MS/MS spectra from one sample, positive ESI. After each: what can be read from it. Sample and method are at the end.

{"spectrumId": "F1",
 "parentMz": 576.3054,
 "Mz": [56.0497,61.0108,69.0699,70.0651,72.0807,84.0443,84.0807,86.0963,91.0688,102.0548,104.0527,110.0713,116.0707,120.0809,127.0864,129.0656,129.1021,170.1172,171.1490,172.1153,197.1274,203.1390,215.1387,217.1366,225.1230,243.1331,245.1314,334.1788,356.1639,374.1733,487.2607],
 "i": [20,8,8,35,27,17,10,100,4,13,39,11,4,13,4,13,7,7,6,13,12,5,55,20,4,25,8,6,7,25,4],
 "ion": ["C3H6N+","C2H5S+","C5H9+","C4H8N+","C4H10N+","C4H6NO+","C5H10N+","C5H12N+","","C4H8NO2+","C4H10NS+","C5H8N3+","C5H10NO2+","C8H10N+","","C5H9N2O2+","C6H13N2O+","C9H16NO2+","C9H19N2O+","C9H18NS+","C10H17N2O2+","C9H19N2O3+","C10H19N2O3+","C10H21N2OS+","C11H17N2O3+","C11H19N2O4+","","","C16H26N3O4S+","C16H28N3O5S+",""]}
Result: Ion formula probably C25H46N5O8S+. RT = 4.2 min

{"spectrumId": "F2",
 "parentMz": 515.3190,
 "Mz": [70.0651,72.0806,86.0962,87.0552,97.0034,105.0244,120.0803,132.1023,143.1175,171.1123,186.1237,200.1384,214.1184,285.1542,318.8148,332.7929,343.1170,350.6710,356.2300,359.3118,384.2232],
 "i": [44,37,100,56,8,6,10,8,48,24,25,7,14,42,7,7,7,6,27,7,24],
 "ion": ["C4H8N+","C4H10N+","C5H12N+","C3H7N2O+","C3HN2O2+","","C8H10N+","C6H14NO2+","C7H15N2O+","C8H15N2O2+","C8H16N3O2+","C9H18N3O2+","C9H16N3O3+","","","","","","","C17H39N6O2+","C17H30N5O5+"]}
Result: Ion formula probably C23H43N6O7+. A better scan would help confirm this. RT = 4.3 min

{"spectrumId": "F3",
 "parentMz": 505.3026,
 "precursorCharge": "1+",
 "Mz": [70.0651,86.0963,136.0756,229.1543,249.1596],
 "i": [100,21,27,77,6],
 "ion": ["C4H8N+","C5H12N+","C8H10NO+","C11H21N2O3+","C14H21N2O2+"]}
Result: [M+H]+ of C26H40N4O6; a weak lead is CCC(C)C(NC(=O)C1CCCN1C(=O)C(NC(=O)C(N)Cc1ccc(O)cc1)C(C)CC)C(=O)O or something close to it. RT = 4.3 min

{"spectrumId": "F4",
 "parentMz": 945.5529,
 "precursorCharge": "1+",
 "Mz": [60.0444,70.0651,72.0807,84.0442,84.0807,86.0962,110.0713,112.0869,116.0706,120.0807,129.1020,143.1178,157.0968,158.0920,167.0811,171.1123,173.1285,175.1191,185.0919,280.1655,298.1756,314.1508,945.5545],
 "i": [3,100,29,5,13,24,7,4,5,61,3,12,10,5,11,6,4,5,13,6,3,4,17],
 "ion": ["","C4H8N+","C4H10N+","C4H6NO+","C5H10N+","C5H12N+","C5H8N3+","C5H10N3+","C5H10NO2+","C8H10N+","","C7H15N2O+","C7H13N2O2+","C6H12N3O2+","C8H11N2O2+","C8H15N2O2+","","C6H15N4O2+","C8H13N2O3+","C14H22N3O3+","","","C44H73N12O11+ (precursor)"]}
Result: Ion formula probably C44H73N12O11+. Likely class: Polypeptides. RT = 4.2 min

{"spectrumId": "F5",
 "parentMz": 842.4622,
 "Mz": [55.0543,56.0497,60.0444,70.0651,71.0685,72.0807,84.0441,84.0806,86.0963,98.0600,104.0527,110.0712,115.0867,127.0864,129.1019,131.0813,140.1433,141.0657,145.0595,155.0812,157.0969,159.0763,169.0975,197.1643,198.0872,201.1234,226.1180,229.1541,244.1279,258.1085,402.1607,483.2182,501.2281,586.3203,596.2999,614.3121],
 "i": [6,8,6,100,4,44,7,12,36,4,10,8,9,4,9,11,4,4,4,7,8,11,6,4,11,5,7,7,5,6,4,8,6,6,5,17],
 "ion": ["C4H7+","C3H6N+","C2H6NO+","C4H8N+","","C4H10N+","C4H6NO+","C5H10N+","C5H12N+","","","C5H8N3+","C5H11N2O+","C6H11N2O+","C6H13N2O+","C5H11N2O2+","C9H18N+","","","C7H11N2O2+","C7H13N2O2+","C6H11N2O3+","C8H13N2O2+","C11H21N2O+","C8H12N3O3+","C9H17N2O3+","C10H16N3O3+","C11H21N2O3+","","","","","","","","C26H44N7O10+"]}
Result: Ion formula probably C37H64N9O13+. RT = 4.4 min

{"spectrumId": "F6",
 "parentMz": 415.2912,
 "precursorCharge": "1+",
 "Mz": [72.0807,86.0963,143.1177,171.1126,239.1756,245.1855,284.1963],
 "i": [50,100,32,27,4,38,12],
 "ion": ["C4H10N+","C5H12N+","C7H15N2O+","C8H15N2O2+","","C12H25N2O3+","C14H26N3O3+"]}
Result: [M+H]+ of C20H38N4O5; a weak lead is CC(C)CC(NC(=O)C(CC(C)C)NC(=O)C(NC(=O)C(C)N)C(C)C)C(=O)O or something close to it. Likely class: Polypeptides. RT = 4.4 min

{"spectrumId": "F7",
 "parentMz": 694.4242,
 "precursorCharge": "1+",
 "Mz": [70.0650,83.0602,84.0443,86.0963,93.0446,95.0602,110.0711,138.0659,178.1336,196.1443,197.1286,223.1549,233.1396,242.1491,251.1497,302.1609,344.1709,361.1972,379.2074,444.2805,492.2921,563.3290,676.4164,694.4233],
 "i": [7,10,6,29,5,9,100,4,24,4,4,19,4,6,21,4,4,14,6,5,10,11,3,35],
 "ion": ["C4H8N+","C4H7N2+","C4H6NO+","C5H12N+","C5H5N2+","C5H7N2+","C5H8N3+","","C10H16N3+","","","C11H19N4O+","C12H17N4O+","C11H20N3O3+","C12H19N4O2+","C15H20N5O2+","","","","C20H38N5O6+","C23H38N7O5+","C26H43N8O6+","","C32H56N9O8+ (precursor)"]}
Result: Ion C32H56N9O8+, likely [M+H]+ of C32H55N9O8; structure open. RT = 4.3 min

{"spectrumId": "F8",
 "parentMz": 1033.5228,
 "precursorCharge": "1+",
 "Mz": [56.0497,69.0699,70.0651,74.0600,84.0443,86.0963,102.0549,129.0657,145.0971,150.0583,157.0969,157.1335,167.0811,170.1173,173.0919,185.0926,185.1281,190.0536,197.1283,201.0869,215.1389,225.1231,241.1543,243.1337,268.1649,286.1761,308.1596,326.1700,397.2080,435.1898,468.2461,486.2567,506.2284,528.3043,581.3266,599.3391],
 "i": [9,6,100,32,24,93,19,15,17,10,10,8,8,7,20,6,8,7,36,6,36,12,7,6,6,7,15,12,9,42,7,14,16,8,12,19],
 "ion": ["C3H6N+","C5H9+","C4H8N+","C3H8NO+","C4H6NO+","C5H12N+","C4H8NO2+","C5H9N2O2+","C6H13N2O2+","","C7H13N2O2+","C8H17N2O+","C8H11N2O2+","C9H16NO2+","C7H13N2O3+","C8H13N2O3+","C9H17N2O2+","","C10H17N2O2+","C8H13N2O4+","C10H19N2O3+","C11H17N2O3+","C12H21N2O3+","C11H19N2O4+","C13H22N3O3+","","C15H22N3O4+","C15H24N3O5+","","","","","","","",""]}
Result: Ion formula probably C47H73N10O16+. A better scan would help confirm this. RT = 4.3 min

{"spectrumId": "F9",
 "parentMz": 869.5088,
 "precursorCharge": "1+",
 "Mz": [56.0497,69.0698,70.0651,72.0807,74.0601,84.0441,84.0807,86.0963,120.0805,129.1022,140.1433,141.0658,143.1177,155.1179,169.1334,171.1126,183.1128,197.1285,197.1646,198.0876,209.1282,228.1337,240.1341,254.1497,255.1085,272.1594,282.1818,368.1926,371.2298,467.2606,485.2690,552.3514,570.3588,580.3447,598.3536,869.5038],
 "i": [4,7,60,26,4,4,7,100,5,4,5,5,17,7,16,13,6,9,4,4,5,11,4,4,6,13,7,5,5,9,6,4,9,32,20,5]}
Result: Low-mass fragments fit 171.1126 C8H15N2O2+, 169.1334 C9H17N2O+, 155.1179 C8H15N2O+, 143.1177 C7H15N2O+, 141.0658 C6H9N2O2+, 86.0963 C5H12N+, 84.0807 C5H10N+, 72.0807 C4H10N+, 70.0651 C4H8N+, 69.0698 C5H9+. Formula: undetermined. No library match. RT = 4.3 min

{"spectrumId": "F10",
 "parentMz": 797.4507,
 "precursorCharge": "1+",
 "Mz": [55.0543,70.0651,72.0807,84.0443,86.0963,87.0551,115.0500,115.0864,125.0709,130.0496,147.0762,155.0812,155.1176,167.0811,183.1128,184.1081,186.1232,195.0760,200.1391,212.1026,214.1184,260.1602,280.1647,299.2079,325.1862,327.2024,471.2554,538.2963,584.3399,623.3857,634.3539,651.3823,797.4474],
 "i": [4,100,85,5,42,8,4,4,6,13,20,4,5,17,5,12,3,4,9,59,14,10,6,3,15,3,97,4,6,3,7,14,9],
 "ion": ["C4H7+","C4H8N+","C4H10N+","C4H6NO+","C5H12N+","C3H7N2O+","","","C6H9N2O+","C5H8NO3+","C5H11N2O3+","","C8H15N2O+","C8H11N2O2+","C9H15N2O2+","C8H14N3O2+","","","C9H18N3O2+","C9H14N3O3+","C9H16N3O3+","C11H22N3O4+","C14H22N3O3+","","","","","","C26H46N7O8+","","C30H48N7O8+","","C35H61N10O11+ (precursor)"]}
Result: Ion C35H61N10O11+, likely [M+H]+ of C35H60N10O11; structure open. Likely class: Polypeptides. RT = 4.2 min

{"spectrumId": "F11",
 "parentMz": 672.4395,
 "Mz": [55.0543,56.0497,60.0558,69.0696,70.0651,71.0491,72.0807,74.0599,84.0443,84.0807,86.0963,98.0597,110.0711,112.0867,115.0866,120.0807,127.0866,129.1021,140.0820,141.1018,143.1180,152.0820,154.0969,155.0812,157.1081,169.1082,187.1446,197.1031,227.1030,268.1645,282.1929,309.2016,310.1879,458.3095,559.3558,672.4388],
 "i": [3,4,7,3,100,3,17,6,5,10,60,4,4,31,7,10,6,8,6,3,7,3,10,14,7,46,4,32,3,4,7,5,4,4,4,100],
 "ion": ["","","","","C4H8N+","","C4H10N+","C3H8NO+","C4H6NO+","C5H10N+","C5H12N+","","","C5H10N3+","C5H11N2O+","C8H10N+","C6H11N2O+","C6H13N2O+","C6H10N3O+","","C7H15N2O+","","C7H12N3O+","C7H11N2O2+","C6H13N4O+","C7H13N4O+","","C8H13N4O2+","","","C13H24N5O2+","C13H29N2O6+","","","C24H47N8O7+","C30H58N9O8+ (precursor)"]}
Result: Ion C30H58N9O8+, likely [M+H]+ of C30H57N9O8; structure open. RT = 4.3 min

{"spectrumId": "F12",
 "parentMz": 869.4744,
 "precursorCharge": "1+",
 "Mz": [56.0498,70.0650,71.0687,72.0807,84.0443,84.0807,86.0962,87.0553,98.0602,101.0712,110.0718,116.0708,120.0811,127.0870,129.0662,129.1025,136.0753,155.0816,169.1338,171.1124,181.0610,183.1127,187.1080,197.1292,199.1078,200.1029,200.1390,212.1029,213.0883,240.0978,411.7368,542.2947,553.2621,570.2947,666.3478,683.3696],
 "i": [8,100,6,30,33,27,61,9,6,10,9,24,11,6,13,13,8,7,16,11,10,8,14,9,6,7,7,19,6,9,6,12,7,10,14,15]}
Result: Low-mass fragments fit 171.1124 C8H15N2O2+, 169.1338 C9H17N2O+, 155.0816 C7H11N2O2+, 136.0753 C8H10NO+, 129.1025 C6H13N2O+, 129.0662 C5H9N2O2+, 127.0870 C6H11N2O+, 120.0811 C8H10N+, 116.0708 C5H10NO2+, 101.0712 C4H9N2O+, 98.0602 C5H8NO+, 87.0553 C3H7N2O+, 86.0962 C5H12N+, 84.0807 C5H10N+, 84.0443 C4H6NO+, 72.0807 C4H10N+, 70.0650 C4H8N+, 56.0498 C3H6N+. Formula: undetermined. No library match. RT = 4.3 min

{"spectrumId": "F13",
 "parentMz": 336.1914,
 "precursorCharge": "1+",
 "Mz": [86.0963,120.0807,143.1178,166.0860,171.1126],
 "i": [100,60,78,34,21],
 "ion": ["C5H12N+","C8H10N+","C7H15N2O+","C9H12NO2+","C8H15N2O2+"]}
Result: [M+H]+ of C17H25N3O4; a weak lead is Gly-Leu-Phe, CC(C)CC(NC(=O)CN)C(=O)NC(Cc1ccccc1)C(=O)O or something close to it. RT = 4.3 min.
Structure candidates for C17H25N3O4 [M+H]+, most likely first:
  Gly-Ile-Phe, CCC(C)C(NC(=O)CN)C(=O)NC(Cc1ccccc1)C(=O)O: 22%
  Gly-Leu-Phe, CC(C)CC(NC(=O)CN)C(=O)NC(Cc1ccccc1)C(=O)O: 19%
  other: 59%

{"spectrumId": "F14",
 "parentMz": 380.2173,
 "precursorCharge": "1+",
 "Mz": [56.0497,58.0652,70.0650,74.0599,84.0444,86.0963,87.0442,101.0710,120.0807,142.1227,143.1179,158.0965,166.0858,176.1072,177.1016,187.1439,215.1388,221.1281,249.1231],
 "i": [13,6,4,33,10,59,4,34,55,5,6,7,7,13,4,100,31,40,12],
 "ion": ["C3H6N+","C3H8N+","C4H8N+","C3H8NO+","C4H6NO+","C5H12N+","C4H7O2+","C4H9N2O+","C8H10N+","C8H16NO+","C7H15N2O+","C11H12N+","C9H12NO2+","C11H14NO+","C10H13N2O+","C9H19N2O2+","C10H19N2O3+","C12H17N2O2+","C13H17N2O3+"]}
Result: Ion C19H30N3O5+, likely [M+H]+ of C19H29N3O5; structure open. Likely class: Polypeptides. RT = 4.2 min.
Structure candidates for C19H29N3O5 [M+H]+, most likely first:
  Thr-Phe-Ile, CCC(C)C(NC(=O)C(Cc1ccccc1)NC(=O)C(N)C(C)O)C(=O)O: 16%
  Thr-Phe-Leu, CC(C)CC(NC(=O)C(Cc1ccccc1)NC(=O)C(N)C(C)O)C(=O)O: 5%
  other: 79%

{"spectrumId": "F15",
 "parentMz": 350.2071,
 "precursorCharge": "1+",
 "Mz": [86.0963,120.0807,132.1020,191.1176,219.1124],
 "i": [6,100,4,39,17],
 "ion": ["C5H12N+","C8H10N+","","C11H15N2O+","C12H15N2O2+"]}
Result: [M+H]+ of C18H27N3O4; a weak lead is Ala-Phe-Ile, CCC(C)C(NC(=O)C(Cc1ccccc1)NC(=O)C(C)N)C(=O)O or something close to it. RT = 4.2 min.
Structure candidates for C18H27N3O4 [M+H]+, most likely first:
  Ala-Phe-Leu, CC(C)CC(NC(=O)C(Cc1ccccc1)NC(=O)C(C)N)C(=O)O: 16%
  Ala-Phe-Ile, CCC(C)C(NC(=O)C(Cc1ccccc1)NC(=O)C(C)N)C(=O)O: 12%
  other: 72%

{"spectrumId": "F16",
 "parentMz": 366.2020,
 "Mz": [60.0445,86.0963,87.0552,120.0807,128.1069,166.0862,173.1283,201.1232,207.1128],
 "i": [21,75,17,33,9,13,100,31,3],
 "ion": ["C2H6NO+","C5H12N+","C3H7N2O+","C8H10N+","C7H14NO+","C9H12NO2+","C8H17N2O2+","C9H17N2O3+",""]}
Result: [M+H]+ of C18H27N3O5; a weak lead is Ser-Leu-Phe, CC(C)CC(NC(=O)C(N)CO)C(=O)NC(Cc1ccccc1)C(=O)O or something close to it. Likely class: Polypeptides. RT = 4.2 min.
Structure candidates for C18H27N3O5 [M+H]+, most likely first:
  Ser-Leu-Phe, CC(C)CC(NC(=O)C(N)CO)C(=O)NC(Cc1ccccc1)C(=O)O: 26%
  Ser-Ile-Phe, CCC(C)C(NC(=O)C(N)CO)C(=O)NC(Cc1ccccc1)C(=O)O: 7%
  other: 67%

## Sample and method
Organism: Mus musculus
Instrument: Q Exactive
This injection: material: feces; extract: 70% methanol; genotype: wild type
Project: BAAT knockout mouse metabolome
Keywords: Mouse, bile acid, BAAT
MassIVE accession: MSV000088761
